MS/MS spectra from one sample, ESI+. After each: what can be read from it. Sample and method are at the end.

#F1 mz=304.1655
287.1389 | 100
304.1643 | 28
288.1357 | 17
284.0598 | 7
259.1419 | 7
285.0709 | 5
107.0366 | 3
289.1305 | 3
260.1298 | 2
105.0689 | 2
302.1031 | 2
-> Ion C16H22N3O3+, likely [M+H]+ of C16H21N3O3; structure open. Estimated probability 0.81. Eluted at 568 s.
Peak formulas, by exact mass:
- m/z 304.1643 C16H22N3O3+ (precursor)
- m/z 288.1357 C15H18N3O3+ loss of CH4
- m/z 287.1389 C16H19N2O3+ loss of NH3
- m/z 259.1419 C15H19N2O2+ loss of CH3NO

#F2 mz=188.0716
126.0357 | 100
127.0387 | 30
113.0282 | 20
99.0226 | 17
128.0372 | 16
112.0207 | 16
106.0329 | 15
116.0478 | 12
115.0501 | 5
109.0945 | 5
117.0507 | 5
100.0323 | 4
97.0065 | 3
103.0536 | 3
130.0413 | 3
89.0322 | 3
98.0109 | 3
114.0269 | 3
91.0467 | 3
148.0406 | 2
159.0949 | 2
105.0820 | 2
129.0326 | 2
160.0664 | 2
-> Tentative formulas, best first: C8H11FNO3+ (59% of fragment height). If right, neutral C8H10FNO3, [M+H]+. If C8H11FNO3+: peaks explained: 126.0357 C6H5FNO+, 116.0478 C8H6N+. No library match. Eluted at 525 s.

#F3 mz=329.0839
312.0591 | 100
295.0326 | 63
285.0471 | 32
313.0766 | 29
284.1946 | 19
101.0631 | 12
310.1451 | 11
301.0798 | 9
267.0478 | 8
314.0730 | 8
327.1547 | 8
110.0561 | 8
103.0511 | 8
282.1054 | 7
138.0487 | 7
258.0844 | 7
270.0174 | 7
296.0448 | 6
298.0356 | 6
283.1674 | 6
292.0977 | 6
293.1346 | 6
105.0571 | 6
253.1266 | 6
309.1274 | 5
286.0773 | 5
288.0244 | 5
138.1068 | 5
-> Tentative formulas, best first: C13H12F3N4O3+ (51% of fragment height); C8H18N4O8P+ (47% of fragment height). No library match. Eluted at 539 s.

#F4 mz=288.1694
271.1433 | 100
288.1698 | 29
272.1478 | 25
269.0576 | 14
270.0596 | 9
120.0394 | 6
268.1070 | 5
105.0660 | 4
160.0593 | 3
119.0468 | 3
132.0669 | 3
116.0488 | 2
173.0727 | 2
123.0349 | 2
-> Mass differences fit NH3 to 271.1433. Tentative formulas, best first: C16H22N3O2+ (60% of fragment height). If right, neutral C16H21N3O2, [M+H]+. If C16H22N3O2+: fragment formulas: 271.1433 C16H19N2O2+, 105.0660 C3H9N2O2+. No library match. Eluted at 553 s.

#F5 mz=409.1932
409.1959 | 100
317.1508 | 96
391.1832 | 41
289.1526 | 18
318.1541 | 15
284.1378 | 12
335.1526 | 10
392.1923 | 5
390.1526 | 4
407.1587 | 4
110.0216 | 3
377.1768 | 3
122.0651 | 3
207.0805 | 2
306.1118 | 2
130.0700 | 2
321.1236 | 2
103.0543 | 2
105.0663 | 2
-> Mass differences fit H2O to 391.1832. Tentative formulas, best first: C21H27F2N2O4+ (88% of fragment height). If right, neutral C21H26F2N2O4, [M+H]+. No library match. Eluted at 571 s.

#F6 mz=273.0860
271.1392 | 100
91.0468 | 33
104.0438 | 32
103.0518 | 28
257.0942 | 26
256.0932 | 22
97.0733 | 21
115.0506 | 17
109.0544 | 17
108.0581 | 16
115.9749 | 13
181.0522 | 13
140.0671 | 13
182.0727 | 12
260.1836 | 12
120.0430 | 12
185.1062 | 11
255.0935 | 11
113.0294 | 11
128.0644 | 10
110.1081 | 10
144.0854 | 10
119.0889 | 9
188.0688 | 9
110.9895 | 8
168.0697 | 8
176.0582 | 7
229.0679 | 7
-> Tentative composition C14H13N2O4+. This ion alone may not settle the call. Some main peaks are unassigned, so the spectrum may be mixed. Eluted at 512 s.

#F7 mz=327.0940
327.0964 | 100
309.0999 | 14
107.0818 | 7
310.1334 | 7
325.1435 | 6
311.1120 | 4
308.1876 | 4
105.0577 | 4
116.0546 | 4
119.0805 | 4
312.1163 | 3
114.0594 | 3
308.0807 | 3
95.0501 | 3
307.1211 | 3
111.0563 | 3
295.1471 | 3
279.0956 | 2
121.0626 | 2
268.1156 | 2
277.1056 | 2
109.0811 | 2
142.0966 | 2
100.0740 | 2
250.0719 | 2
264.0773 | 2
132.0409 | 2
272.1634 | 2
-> Low-mass fragments fit 111.0563 C5H7N2O+. No confident formula. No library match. Eluted at 507 s.

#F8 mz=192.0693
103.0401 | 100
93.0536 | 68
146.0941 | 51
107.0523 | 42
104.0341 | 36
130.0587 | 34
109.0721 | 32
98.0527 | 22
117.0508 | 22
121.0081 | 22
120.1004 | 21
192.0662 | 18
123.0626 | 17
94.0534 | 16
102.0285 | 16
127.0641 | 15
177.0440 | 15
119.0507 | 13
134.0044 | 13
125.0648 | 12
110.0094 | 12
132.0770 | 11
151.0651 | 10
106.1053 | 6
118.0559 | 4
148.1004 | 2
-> Tentative formulas, best first: C7H14NO3S+ (52% of fragment height). If right, neutral C7H13NO3S, [M+H]+. If C7H14NO3S+: main product ions: 120.1004 C5H14NO2+, 119.0507 C5H11OS+, 107.0523 C4H11OS+, 104.0341 C3H6NO3+, 103.0401 C4H7O3+, 93.0536 C3H9O3+. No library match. Eluted at 514 s.

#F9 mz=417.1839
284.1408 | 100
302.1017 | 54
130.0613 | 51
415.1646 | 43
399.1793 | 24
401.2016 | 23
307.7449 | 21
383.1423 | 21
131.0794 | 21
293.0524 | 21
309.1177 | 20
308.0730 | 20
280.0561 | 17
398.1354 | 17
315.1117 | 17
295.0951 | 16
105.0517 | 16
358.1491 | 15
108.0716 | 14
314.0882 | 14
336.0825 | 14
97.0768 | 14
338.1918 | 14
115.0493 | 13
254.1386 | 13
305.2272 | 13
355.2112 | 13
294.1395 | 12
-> Low-mass fragments fit 131.0794 C5H11N2O2+, 97.0768 C5H9N2+. No confident formula. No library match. Eluted at 557 s.

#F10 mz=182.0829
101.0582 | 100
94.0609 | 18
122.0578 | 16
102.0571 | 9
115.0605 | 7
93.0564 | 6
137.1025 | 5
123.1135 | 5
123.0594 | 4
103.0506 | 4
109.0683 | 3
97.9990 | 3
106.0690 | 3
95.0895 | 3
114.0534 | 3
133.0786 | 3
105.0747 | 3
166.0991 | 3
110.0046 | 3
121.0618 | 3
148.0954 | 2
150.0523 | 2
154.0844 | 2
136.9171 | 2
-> Tentative formulas, best first: C9H12NO3+ (44% of fragment height). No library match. Eluted at 501 s.

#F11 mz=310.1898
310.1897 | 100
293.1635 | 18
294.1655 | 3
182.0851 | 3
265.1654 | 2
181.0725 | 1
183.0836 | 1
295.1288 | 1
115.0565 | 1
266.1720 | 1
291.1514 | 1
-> Mass differences fit NH3 to 293.1635, CH3NO to 265.1654. Tentative formulas, best first: C17H25N3NaO+ (65% of fragment height). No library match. Eluted at 552 s.

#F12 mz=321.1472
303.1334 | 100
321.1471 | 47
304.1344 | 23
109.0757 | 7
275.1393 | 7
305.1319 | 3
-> Mass differences fit H2O to 303.1334. Tentative formulas, best first: C14H26O6P+ (64% of fragment height); C16H21N2O5+ (70% of fragment height). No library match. Eluted at 534 s.

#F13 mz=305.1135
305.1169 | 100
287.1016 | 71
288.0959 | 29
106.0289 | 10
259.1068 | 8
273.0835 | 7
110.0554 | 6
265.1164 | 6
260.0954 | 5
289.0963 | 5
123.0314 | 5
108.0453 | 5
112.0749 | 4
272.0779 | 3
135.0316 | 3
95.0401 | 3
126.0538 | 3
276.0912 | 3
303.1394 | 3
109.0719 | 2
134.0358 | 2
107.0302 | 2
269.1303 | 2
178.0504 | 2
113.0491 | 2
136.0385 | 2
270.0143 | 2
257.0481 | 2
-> Mass differences fit H2O to 287.1016, CH4O to 273.0835, CH2O2 to 259.1068. No confident formula. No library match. Eluted at 507 s.

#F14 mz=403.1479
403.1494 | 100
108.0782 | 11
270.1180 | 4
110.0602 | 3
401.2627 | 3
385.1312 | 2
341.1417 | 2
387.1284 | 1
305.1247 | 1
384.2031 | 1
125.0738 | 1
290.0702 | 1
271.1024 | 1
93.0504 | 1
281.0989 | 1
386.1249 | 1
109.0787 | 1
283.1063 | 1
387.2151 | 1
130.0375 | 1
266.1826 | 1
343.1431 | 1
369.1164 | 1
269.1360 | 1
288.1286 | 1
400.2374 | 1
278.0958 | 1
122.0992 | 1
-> Mass differences fit C5H8O4 to 271.1024. No confident formula. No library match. Eluted at 508 s.

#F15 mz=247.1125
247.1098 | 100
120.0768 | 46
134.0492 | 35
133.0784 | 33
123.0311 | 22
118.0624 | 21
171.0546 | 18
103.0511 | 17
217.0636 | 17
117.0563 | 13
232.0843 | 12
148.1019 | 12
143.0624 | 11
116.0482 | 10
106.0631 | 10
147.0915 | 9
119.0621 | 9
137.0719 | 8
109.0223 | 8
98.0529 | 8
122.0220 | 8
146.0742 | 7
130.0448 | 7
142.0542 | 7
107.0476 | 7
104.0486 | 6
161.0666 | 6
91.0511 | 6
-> No confident formula. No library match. Eluted at 514 s.

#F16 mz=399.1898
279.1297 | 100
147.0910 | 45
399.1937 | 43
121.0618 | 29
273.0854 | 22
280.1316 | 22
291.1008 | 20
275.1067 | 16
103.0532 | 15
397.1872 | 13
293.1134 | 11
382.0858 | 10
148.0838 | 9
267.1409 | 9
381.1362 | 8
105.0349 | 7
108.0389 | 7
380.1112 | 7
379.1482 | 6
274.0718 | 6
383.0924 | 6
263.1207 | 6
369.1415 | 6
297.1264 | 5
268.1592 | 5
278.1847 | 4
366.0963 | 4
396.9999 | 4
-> Tentative formulas, best first: C22H27N2O5+ (71% of fragment height). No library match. Eluted at 511 s.

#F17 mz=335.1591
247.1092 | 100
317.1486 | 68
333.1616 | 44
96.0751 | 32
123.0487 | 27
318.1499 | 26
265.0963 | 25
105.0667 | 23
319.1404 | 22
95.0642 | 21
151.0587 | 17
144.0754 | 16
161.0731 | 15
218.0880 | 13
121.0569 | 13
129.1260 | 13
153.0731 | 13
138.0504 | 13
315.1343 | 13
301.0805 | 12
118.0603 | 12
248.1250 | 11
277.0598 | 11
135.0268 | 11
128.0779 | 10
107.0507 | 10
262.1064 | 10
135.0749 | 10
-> Mass differences fit H2O to 317.1486. No confident formula. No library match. Eluted at 534 s.

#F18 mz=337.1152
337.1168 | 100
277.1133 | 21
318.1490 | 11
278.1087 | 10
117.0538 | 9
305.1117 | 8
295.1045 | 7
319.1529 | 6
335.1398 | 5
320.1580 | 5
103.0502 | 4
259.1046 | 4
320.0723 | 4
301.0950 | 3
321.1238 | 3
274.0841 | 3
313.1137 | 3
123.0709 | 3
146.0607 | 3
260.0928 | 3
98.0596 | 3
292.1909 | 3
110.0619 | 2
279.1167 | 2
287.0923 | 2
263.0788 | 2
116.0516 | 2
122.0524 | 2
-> Mass differences fit 2 H2O to 301.0950, C2H2O to 295.1045. Low-mass fragments fit 117.0538 C5H9O3+. No confident formula. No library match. Eluted at 497 s.

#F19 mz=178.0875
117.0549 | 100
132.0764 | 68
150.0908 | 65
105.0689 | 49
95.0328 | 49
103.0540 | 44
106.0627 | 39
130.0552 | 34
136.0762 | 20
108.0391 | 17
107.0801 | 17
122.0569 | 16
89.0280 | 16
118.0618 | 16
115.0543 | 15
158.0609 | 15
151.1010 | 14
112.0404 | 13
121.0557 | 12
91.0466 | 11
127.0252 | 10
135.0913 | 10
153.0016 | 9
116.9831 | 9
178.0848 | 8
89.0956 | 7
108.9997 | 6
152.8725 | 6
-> Ion C10H12NO2+, likely [M+H]+ of C10H11NO2; structure open. Eluted at 538 s.

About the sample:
Organism: Bacteria (unidentified marine isolate)
Mass spectrometer: micrOTOF-Q II
Sample metadata: material: bacterial culture extract; method: C18 reverse phase, ESI positive, micrOTOF-Q II; medium: A1 liquid medium; extract: ethyl acetate; insecticidal activity class: C
Data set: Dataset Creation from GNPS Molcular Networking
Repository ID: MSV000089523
